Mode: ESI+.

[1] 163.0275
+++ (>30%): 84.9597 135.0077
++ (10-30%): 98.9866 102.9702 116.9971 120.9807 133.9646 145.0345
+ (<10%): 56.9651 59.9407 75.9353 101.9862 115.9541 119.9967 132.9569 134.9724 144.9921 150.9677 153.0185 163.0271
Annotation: Likely inorganic or metal-containing ion. Estimated probability 0.80. Observed at 1.3 min.

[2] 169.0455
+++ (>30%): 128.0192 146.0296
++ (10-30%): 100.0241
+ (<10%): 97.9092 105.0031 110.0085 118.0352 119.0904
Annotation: Probably not a sample metabolite as such: magnesium adduct ion, MgC5H9N2O3+. Estimated probability 0.93. Observed at 1.3 min.

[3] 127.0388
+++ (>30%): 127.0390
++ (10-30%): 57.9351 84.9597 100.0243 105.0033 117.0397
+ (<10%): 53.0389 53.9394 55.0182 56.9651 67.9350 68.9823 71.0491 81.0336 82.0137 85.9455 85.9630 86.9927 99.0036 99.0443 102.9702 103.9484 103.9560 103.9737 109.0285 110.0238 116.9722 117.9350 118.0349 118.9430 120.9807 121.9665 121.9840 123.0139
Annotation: Tentative composition C6H7O3+. Observed at 1.3 min.

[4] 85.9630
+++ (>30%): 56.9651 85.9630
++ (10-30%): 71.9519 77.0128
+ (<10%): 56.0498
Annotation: Likely inorganic or metal-containing ion. Estimated probability 0.80. Observed at 1.3 min.

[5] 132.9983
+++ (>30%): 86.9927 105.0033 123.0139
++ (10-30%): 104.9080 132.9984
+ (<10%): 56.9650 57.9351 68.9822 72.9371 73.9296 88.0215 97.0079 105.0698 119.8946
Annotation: Probably not a sample metabolite as such: magnesium adduct ion, MgC2H5O5+. This scan alone may not settle the call. Estimated probability 0.95. Observed at 1.3 min.

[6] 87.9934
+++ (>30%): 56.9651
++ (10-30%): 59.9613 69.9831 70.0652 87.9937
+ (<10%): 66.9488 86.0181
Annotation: Likely inorganic or metal-containing ion. This scan alone may not settle the call. Estimated probability 0.78. Observed at 1.3 min.

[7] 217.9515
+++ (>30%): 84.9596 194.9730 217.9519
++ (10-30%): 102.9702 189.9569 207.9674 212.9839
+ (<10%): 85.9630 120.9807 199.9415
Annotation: Likely inorganic or metal-containing ion. Estimated probability 0.80. Observed at 1.3 min.

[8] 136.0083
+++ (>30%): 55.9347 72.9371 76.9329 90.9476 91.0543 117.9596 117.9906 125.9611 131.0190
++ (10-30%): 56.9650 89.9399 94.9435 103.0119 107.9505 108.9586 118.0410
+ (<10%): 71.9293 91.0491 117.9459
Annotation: Likely inorganic or metal-containing ion. Estimated probability 0.80. Observed at 1.3 min.

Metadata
Sample origin: Homo sapiens
Material: plasma
Method: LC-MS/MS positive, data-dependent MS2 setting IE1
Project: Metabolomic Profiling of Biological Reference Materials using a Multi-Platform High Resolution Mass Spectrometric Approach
